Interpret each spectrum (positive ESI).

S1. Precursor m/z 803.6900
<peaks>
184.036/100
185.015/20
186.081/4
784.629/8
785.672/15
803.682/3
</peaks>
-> A weak lead: SM 41:1;O2, C46H93N2O6P, [M+H]+. What was isolated is the M+2 isotope of that ion. Retention time: 23.9 min.

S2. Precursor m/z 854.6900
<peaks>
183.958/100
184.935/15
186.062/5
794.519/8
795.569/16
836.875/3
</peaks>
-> Tentative composition C50H95NO7P+. What was isolated is the M+2 isotope of that ion. Retention time: 23.9 min.

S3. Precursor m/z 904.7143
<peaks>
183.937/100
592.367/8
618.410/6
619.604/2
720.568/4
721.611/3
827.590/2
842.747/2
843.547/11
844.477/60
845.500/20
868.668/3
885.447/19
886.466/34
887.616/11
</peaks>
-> Tentative composition C54H99NO7P+. A better scan would help confirm this. Much of the strong signal is not assigned to this ion. Retention time: 23.9 min.

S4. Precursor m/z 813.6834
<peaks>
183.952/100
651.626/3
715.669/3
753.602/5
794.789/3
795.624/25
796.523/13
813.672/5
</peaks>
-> Tentative composition C47H94N2O6P+. A better scan would help confirm this. Much of the strong signal is not assigned to this ion. Retention time: 23.9 min.

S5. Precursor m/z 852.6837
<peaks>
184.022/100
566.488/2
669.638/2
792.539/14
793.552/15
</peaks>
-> Tentative composition C50H95NO7P+. A better scan would help confirm this. Much of the strong signal is not assigned to this ion. Retention time: 24.0 min.

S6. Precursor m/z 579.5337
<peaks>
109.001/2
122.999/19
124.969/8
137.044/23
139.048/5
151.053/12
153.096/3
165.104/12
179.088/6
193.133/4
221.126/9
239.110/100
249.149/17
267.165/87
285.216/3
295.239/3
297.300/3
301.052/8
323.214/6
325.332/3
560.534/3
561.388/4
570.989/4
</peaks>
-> Ion formula C37H71O4+; adduct and structure open. A better scan would help confirm this. Much of the strong signal is not assigned to this ion. Retention time: 24.1 min.

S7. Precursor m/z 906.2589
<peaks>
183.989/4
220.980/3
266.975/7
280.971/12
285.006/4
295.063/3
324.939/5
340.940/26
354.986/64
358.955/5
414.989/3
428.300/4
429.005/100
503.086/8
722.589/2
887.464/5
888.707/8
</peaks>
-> Likely siloxane background ion. A better scan would help confirm this. Retention time: 24.1 min.

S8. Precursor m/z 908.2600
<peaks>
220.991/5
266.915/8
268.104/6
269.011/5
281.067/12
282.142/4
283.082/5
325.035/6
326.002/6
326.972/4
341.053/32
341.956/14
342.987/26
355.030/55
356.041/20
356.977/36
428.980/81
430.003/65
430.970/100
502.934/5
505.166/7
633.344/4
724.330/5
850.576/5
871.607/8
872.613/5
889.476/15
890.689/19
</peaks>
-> Likely siloxane background ion. A better scan would help confirm this. Retention time: 24.1 min.

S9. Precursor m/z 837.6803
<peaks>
146.982/10 (C2H5NaO4P+)
614.624/3
632.636/2
654.617/100
778.609/47 (C44H86NNaO6P+ (C3H9N lost))
837.684/4 (C47H95N2NaO6P+ precursor)
</peaks>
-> Likely the lipid SM 42:1;O2 (C47H95N2O6P, [M+Na]+). Retention time: 24.2 min.

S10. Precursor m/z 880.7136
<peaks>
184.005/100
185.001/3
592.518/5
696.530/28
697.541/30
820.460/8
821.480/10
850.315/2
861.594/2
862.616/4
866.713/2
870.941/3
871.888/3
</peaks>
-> Ion formula C52H99NO7P+; adduct and structure open. A better scan would help confirm this. Retention time: 24.2 min.

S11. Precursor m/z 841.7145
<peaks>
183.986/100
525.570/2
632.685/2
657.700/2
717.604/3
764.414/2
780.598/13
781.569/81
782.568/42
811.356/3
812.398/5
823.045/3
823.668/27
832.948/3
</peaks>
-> Tentative composition C49H98N2O6P+. A better scan would help confirm this. Much of the strong signal is not assigned to this ion. Retention time: 24.3 min.

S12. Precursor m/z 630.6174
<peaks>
252.269/13 (C17H34N+)
264.269/100 (C18H34N+)
282.280/20 (C18H36NO+)
612.609/2
630.619/2 (C42H80NO2+ precursor)
</peaks>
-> A weak lead: Cer 42:2;O2, C42H81NO3, [M+H-H2O]+. Retention time: 24.4 min.

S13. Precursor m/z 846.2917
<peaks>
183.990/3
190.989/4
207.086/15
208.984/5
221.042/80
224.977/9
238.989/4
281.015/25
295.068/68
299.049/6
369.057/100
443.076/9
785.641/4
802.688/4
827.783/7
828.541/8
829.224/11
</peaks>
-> Likely siloxane background ion. A better scan would help confirm this. Retention time: 24.5 min.

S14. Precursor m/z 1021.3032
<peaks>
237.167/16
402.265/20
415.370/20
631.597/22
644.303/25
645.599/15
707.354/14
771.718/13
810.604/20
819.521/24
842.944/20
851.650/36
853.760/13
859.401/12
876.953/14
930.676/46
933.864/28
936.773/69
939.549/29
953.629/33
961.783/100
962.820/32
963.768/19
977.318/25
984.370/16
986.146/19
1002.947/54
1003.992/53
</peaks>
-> Tentative composition C47H54N2NaO22+. This ion alone may not settle the call. Much of the strong signal is not assigned to this ion. Retention time: 24.5 min.

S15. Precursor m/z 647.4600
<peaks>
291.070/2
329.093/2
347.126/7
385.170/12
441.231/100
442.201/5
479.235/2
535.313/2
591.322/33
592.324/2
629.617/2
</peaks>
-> Tentative composition C42H64O3P+. A better scan would help confirm this. Much of the strong signal is not assigned to this ion. Retention time: 24.6 min.

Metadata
Organism or sample type: Homo sapiens
Acquired on: LTQ Velos ETD
Clinical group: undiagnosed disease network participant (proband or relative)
Method: LC-MS/MS lipidomics positive mode
Material: blood plasma
Data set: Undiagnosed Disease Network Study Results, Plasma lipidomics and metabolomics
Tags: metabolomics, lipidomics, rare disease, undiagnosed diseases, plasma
